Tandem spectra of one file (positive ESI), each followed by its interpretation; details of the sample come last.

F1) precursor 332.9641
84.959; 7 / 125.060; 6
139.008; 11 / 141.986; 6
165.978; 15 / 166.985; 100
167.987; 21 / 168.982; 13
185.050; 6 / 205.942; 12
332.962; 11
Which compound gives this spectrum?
Likely inorganic or metal-containing ion. Eluted at 4.5 min.

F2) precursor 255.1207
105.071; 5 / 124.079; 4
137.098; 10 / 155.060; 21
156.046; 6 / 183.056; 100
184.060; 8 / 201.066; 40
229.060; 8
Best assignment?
Tentative composition C9H15N6O3+. Much of the strong signal is not assigned to this ion. Eluted at 3.7 min.

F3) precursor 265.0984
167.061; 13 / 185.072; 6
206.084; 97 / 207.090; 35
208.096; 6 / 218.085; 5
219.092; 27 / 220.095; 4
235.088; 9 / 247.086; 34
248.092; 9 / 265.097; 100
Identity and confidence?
Likely Perlolyrine, OCc1ccc(-c2nccc3c2[nH]c2ccccc23)o1 (C16H12N2O2, [M+H]+). Eluted at 4.0 min.
Peaks:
- 265.097 C16H13N2O2+ precursor
- 235.088 C15H11N2O+ (CH2O lost)
- 219.092 C15H11N2+ (CH2O2 lost)
- 206.084 C14H10N2+•
- 185.072 C11H9N2O+ (C5H4O lost)
- 167.061 C11H7N2+ (piece *c1nccc2c1[nH]c1ccccc12)
Chance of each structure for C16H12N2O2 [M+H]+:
- Perlolyrine, OCc1ccc(-c2nccc3c2[nH]c2ccccc23)o1 0.74
- something else 0.26

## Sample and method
Source given for the study: food metagenome
Instrument: maXis
Study design: Untargeted metabolomics of food samples from an Amazonian community along an urbanization gradient, compared with foods from a New York setting. Foods were extracted in ethanol and profiled by LC-MS/MS; no intervention design.
Preparation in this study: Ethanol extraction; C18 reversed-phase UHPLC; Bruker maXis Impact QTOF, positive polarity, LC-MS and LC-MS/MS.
This injection: material: food; extract: ethanol; method: C18 RP-UHPLC, maXis Impact, positive mode; food: Plantain; setting: Amazon food
Data set: UrbanizationGradient Foods
Tags: food, amazon
Repository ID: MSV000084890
